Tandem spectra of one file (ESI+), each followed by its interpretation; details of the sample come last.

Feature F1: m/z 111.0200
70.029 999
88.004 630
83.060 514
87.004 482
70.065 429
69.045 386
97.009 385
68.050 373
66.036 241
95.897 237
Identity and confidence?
No confident formula. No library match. Elutes at 573 s.

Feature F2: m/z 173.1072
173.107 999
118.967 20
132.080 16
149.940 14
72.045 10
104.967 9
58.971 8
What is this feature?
Ion formula C11H13N2+; adduct and structure open. A better scan would help confirm this. Elutes at 574 s.

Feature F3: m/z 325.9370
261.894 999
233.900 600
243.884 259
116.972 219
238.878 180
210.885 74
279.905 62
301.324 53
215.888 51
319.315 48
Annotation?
Reads as inorganic or metal-containing ion. (p = 0.80). Elutes at 574 s.

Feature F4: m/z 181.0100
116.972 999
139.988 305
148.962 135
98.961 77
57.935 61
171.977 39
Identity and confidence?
Reads as inorganic or metal-containing ion. (p = 0.80). Elutes at 576 s.

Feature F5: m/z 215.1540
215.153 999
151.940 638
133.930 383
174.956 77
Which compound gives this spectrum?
Reads as inorganic or metal-containing ion. (p = 0.80). Elutes at 577 s.

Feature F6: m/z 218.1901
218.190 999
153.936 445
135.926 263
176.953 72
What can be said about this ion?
Reads as inorganic or metal-containing ion. (p = 0.80). Elutes at 578 s.

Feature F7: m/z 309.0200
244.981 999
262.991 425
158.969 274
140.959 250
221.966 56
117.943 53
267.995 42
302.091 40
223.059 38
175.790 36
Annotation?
Reads as inorganic or metal-containing ion. (p = 0.80). Elutes at 579 s.

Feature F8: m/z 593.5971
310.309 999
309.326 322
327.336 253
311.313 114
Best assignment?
Likely CCCCCCCCCCCCCCCCCC(=O)NCCNC(=O)CCCCCCCCCCCCCCCCC or a close isomer (C38H76N2O2, [M+H]+). (p = 0.75). Elutes at 582 s.
Chance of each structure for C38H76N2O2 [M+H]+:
  0.75 CCCCCCCCCCCCCCCCCC(=O)NCCNC(=O)CCCCCCCCCCCCCCCCC
  0.25 something else
Peaks:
  309.326: C20H41N2+
  310.309: C20H40NO+
  327.336: C20H43N2O+

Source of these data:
Species: Rattus norvegicus
Mass spectrometer: Q Exactive
Run details: extract: 50% MeOH; method: C18 reverse phase, positive mode, Q Exactive; setting: site MI; material: cecum
Data set: CMI - SEED - Cecum Metabolomics
Keywords: rat, cecum, SEED, CMI
